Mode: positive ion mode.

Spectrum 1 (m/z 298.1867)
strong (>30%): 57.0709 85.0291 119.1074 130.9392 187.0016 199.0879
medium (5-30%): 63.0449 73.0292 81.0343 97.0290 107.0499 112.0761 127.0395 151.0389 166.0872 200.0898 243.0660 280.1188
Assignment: Tentative composition C12H28NO7+. The call may need more than this one scan. Retention time: 6.9 min.
Peak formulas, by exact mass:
  166.0872: C9H12NO2+
  151.0389: C8H7O3+
  127.0395: C6H7O3+
  119.1074: C6H15O2+
  107.0499: C7H7O+
  97.0290: C5H5O2+
  85.0291: C4H5O2+
  81.0343: C5H5O+
  73.0292: C3H5O2+
  63.0449: C2H7O2+
  57.0709: C4H9+

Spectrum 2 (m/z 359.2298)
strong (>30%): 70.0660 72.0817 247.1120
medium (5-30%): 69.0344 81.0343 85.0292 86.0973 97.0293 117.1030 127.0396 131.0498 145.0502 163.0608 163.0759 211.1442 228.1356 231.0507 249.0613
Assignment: Likely formula C16H30N4O5 ([M+H]+, ion C16H31N4O5+). This scan alone may not settle the call. Retention time: 6.9 min.
Ranked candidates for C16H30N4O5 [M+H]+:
  Gln-Val-Leu, CC(C)CC(NC(=O)C(NC(=O)C(N)CCC(N)=O)C(C)C)C(=O)O (0.27)
  Gln-Val-Ile, CCC(C)C(NC(=O)C(NC(=O)C(N)CCC(N)=O)C(C)C)C(=O)O (0.10)
  other (0.63)
Peak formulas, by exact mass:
  228.1356: C10H18N3O3+
  163.0759: C10H11O2+
  163.0608: C6H11O5+
  145.0502: C6H9O4+
  131.0498: C9H7O+
  127.0396: C6H7O3+
  117.1030: C5H13N2O+
  97.0293: C5H5O2+
  86.0973: C5H12N+
  85.0292: C4H5O2+
  81.0343: C5H5O+
  72.0817: C4H10N+
  70.0660: C4H8N+
  69.0344: C4H5O+

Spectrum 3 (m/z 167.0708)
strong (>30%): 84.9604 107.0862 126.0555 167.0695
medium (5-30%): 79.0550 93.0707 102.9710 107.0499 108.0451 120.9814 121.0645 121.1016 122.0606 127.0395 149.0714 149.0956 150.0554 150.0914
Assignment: Precursor loses CH2O2 to 121.0645, C2H4O2 to 107.0499, C2H2O3 to 93.0707. Fragments with one fitting formula: 127.0395 C6H7O3+, 126.0555 C6H8NO2+, 122.0606 C7H8NO+, 108.0451 C6H6NO+, 107.0862 C8H11+, 107.0499 C7H7O+, 93.0707 C7H9+, 79.0550 C6H7+. Retention time: 6.9 min.

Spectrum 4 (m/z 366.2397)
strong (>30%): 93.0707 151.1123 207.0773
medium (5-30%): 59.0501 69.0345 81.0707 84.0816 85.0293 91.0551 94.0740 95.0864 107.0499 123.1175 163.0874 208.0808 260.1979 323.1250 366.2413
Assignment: Ranked ion formulas (unconfirmed): C19H32N3O4+, score 0.63. The first would be C19H31N3O4 as [M+H]+. Under C19H32N3O4+: fragment formulas: 260.1979 C12H26N3O3+, 207.0773 C10H11N2O3+, 163.0874 C9H11N2O+, 151.1123 C10H15O+, 123.1175 C9H15+, 107.0499 C7H7O+, 95.0864 C7H11+, 93.0707 C7H9+, 91.0551 C7H7+, 85.0293 C4H5O2+, 84.0816 C5H10N+, 81.0707 C6H9+, 69.0345 C4H5O+, 59.0501 C3H7O+. Retention time: 6.8 min.

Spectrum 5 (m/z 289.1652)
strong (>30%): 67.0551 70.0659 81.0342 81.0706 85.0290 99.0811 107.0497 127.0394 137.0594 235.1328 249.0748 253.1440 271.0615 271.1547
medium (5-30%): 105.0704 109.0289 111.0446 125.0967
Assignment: Precursor loses H2O to 271.1547, 2 H2O to 253.1440. Fragments with one fitting formula: 127.0394 C6H7O3+, 125.0967 C8H13O+, 111.0446 C6H7O2+, 99.0811 C6H11O+, 85.0290 C4H5O2+, 81.0706 C6H9+, 81.0342 C5H5O+, 70.0659 C4H8N+. Retention time: 6.9 min.

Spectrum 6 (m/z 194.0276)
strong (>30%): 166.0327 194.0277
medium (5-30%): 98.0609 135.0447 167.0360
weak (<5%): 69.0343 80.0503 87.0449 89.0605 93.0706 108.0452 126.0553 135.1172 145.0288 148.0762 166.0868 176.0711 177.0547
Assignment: Ranked ion formulas (unconfirmed): C9H8NO2S+, score 0.90. Under C9H8NO2S+: peaks explained: 166.0327 C8H8NOS+, 135.0447 C8H7O2+. Precursor loses CO to 166.0327. Retention time: 6.9 min.

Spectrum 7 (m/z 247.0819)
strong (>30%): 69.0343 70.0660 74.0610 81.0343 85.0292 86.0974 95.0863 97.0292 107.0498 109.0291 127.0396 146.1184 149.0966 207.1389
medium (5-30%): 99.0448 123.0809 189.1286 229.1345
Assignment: Precursor loses C6H10O5 to 85.0292. Fragments with one fitting formula: 127.0396 C6H7O3+, 109.0291 C6H5O2+, 107.0498 C7H7O+, 99.0448 C5H7O2+, 97.0292 C5H5O2+, 85.0292 C4H5O2+, 81.0343 C5H5O+, 70.0660 C4H8N+, 69.0343 C4H5O+. Retention time: 6.9 min.

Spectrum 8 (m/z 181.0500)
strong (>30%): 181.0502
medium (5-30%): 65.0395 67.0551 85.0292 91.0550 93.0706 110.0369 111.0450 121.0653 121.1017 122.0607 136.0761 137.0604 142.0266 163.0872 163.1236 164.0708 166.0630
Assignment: Tentative composition C9H9O4+. May be an in-source fragment. Retention time: 6.9 min.
Peak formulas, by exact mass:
  181.0502: precursor
  142.0266: C6H6O4+•
  137.0604: C8H9O2+ (CO2 lost)
  111.0450: C6H7O2+ (C3H2O2 lost)
  110.0369: C6H6O2+•
  93.0706: C7H9+ (C2O4 lost)
  91.0550: C7H7+ (C2H2O4 lost)
  85.0292: C4H5O2+ (C5H4O2 lost)
  67.0551: C5H7+
  65.0395: C5H5+

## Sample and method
Sample origin: Cyrtopodium glutiniferum
Acquired on: Q Exactive Plus
Preparation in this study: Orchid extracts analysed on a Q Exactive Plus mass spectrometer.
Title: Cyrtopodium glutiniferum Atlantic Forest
